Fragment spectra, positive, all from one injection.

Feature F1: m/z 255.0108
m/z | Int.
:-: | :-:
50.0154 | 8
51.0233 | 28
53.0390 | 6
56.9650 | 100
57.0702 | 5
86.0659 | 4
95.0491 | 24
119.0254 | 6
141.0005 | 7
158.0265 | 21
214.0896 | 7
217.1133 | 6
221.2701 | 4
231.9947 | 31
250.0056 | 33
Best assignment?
Fragments with one fitting formula: 53.0390 C4H5+, 51.0233 C4H3+. Eluted at 346 s.

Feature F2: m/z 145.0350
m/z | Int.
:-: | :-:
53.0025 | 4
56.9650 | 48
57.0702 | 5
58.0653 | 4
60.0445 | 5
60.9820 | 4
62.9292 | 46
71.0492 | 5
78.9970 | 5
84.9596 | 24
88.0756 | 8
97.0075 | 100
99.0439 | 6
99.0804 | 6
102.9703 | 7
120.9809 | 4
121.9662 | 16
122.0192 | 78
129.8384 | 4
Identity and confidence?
Fragments with one fitting formula: 99.0439 C5H7O2+. Eluted at 356 s.

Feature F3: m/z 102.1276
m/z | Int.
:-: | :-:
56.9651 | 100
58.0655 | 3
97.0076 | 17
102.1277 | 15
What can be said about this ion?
The ion is C6H16N+. A better scan would help confirm this. Much of the strong signal is not assigned to this ion. Eluted at 348 s.

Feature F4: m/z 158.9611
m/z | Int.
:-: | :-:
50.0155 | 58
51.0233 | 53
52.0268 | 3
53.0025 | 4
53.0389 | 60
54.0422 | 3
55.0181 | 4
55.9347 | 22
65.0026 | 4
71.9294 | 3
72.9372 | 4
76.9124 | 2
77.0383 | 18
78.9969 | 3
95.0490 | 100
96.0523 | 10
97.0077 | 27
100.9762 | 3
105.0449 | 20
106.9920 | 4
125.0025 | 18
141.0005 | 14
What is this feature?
Unknown. Eluted at 349 s.

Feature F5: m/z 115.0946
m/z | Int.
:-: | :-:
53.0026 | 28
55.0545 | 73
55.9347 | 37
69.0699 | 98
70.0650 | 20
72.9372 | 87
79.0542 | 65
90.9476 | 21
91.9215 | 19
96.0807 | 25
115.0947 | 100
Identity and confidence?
Tentatively Caprolactam, OC1=NCCCCC1 (C6H11NO, [M+H]+). What was isolated is the M+1 isotope of that ion. Estimated probability 0.67. Eluted at 349 s.

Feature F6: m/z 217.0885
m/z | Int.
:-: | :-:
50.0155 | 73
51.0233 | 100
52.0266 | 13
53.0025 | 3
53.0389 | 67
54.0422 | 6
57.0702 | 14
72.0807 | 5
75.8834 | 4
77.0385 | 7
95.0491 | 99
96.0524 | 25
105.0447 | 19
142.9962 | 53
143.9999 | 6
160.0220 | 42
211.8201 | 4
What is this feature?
Fragments with one fitting formula: 95.0491 C6H7O+, 57.0702 C4H9+, 53.0389 C4H5+, 51.0233 C4H3+. Tentative formulas, best first: C10H17O3S+ 0.21. Eluted at 345 s.

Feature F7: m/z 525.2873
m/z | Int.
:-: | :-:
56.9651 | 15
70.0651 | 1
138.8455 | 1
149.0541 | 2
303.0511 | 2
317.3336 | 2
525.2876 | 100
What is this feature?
The ion is C22H46NaO12+. This ion alone may not settle the call. Eluted at 345 s.

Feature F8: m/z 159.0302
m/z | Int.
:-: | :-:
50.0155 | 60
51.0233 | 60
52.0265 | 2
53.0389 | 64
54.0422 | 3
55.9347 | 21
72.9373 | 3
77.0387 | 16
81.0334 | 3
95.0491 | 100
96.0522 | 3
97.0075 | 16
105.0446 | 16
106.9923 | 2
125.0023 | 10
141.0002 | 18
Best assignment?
The ion is C6H8NO2S+. Likely class: Benzene and substituted derivatives. What was isolated is the M+1 isotope of that ion. Estimated probability 0.98. Eluted at 348 s.

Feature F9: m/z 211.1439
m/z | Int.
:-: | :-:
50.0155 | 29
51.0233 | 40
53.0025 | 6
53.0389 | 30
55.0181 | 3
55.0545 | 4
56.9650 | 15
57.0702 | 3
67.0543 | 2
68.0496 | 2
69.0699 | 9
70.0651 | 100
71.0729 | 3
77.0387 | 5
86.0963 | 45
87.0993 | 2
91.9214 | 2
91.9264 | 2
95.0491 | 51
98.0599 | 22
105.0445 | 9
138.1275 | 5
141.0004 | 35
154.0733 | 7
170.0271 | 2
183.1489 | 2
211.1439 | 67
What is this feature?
Tentatively Cyclo(proline-leucine), CC(C)CC1NC(=O)C2CCCN2C1=O or a related isomer (C11H18N2O2, [M+H]+). Likely class: Carboxylic acids and derivatives. Estimated probability 0.62. Eluted at 352 s.
Chance of each structure for C11H18N2O2 [M+H]+: Cyclo(proline-leucine), CC(C)CC1NC(=O)C2CCCN2C1=O 39%; CC(C)C1CC(=O)N2CCCC2C(=O)N1 4%; something else 57%
Peak formulas, by exact mass: 50.0155 C4H2+•; 51.0233 C4H3+; 53.0025 C3HO+; 53.0389 C4H5+; 55.0545 C4H7+; 69.0699 C5H9+; 70.0651 C4H8N+; 77.0387 C6H5+; 86.0963 C5H12N+; 95.0491 C6H7O+; 98.0599 C5H8NO+; 105.0445 C6H5N2+; 138.1275 C9H16N+ loss of C2H3NO2; 211.1439 precursor

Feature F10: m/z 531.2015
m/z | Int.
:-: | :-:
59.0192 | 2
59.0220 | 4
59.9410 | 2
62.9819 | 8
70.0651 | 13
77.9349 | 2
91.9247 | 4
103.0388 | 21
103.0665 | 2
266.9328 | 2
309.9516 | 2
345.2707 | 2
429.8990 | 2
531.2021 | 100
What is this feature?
Fragments with one fitting formula: 103.0388 C4H7O3+, 70.0651 C4H8N+. Eluted at 344 s.

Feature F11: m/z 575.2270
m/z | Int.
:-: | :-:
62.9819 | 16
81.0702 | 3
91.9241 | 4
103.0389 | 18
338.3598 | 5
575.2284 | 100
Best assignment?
Fragments with one fitting formula: 103.0389 C4H7O3+, 81.0702 C6H9+. Eluted at 354 s.

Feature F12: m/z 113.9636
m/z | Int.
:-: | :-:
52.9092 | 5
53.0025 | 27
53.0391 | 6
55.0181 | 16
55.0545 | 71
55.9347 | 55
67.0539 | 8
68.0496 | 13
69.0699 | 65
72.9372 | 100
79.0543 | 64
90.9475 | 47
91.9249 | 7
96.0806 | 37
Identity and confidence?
Reads as iron adduct ion (FeC2H4NO+). Estimated probability 0.93. Eluted at 351 s.

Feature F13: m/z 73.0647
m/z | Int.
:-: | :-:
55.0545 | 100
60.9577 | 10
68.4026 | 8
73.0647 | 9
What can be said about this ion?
C4H9O+; most likely C4H8O as [M+H]+. No structure assigned. Estimated probability 0.95. Eluted at 351 s.
Chance of each structure for C4H8O [M+H]+: Tetrahydrofuran, C1CCOC1 34%; Butanone, CCC(C)=O 8%; 2-methylpropanal, CC(C)C=O 6%; Cyclobutanol, OC1CCC1 3%; something else 49%
Peak formulas, by exact mass: 55.0545 C4H7+ loss of H2O; 73.0647 precursor

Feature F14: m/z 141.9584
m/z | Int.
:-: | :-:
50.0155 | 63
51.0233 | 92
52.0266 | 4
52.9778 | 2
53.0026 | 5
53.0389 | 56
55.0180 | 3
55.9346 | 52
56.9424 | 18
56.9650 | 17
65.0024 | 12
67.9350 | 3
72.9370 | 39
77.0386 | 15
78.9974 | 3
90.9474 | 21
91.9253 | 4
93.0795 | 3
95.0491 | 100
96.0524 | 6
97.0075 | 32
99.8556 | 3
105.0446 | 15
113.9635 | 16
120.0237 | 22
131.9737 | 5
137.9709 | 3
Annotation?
Reads as iron adduct ion (FeC3H4NO2+). Estimated probability 0.97. Eluted at 355 s.

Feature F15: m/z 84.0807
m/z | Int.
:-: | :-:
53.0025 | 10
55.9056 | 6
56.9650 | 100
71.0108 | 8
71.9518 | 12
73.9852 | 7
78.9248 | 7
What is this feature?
The ion is C5H10N+. A better scan would help confirm this. Much of the strong signal is not assigned to this ion. Eluted at 352 s.

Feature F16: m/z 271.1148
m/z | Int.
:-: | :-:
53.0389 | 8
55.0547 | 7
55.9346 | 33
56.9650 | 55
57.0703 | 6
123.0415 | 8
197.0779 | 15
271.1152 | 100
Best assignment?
Best ion formula, uncertain: C11H20NaO6+. Eluted at 350 s.

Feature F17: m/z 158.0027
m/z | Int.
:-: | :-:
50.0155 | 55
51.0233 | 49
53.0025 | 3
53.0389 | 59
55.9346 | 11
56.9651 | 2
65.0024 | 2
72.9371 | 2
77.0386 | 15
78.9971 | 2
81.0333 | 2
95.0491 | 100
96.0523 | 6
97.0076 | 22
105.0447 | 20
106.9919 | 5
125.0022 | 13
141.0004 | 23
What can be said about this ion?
Fragments with one fitting formula: 51.0233 C4H3+. Eluted at 349 s.

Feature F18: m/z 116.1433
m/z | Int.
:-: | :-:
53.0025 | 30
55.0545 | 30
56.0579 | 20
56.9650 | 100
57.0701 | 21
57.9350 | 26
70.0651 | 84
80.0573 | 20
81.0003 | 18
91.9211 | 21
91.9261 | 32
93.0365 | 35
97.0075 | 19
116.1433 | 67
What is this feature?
Losses from the precursor: C3H9N to 57.0701. Fragments with one fitting formula: 57.0701 C4H9+. Eluted at 345 s.

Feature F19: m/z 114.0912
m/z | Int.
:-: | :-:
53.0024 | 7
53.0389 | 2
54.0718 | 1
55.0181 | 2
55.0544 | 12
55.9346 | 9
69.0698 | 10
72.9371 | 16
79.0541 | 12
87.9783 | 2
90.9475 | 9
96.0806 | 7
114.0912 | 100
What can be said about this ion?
The ion is C6H12NO+. Estimated probability 1.00. Eluted at 351 s.
Peak formulas, by exact mass: 53.0024 C3HO+ loss of C3H11N; 53.0389 C4H5+ loss of C2H7NO; 55.0181 C3H3O+ loss of C3H9N; 55.0544 C4H7+ loss of C2H5NO; 69.0698 C5H9+ loss of CH3NO; 79.0541 C6H7+ loss of H2O + NH3; 96.0806 C6H10N+ loss of H2O; 114.0912 precursor

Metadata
Sample origin: Homo sapiens
Mass spectrometer: Q Exactive
Clinical group: first episode psychosis
Material: plasma
Dataset: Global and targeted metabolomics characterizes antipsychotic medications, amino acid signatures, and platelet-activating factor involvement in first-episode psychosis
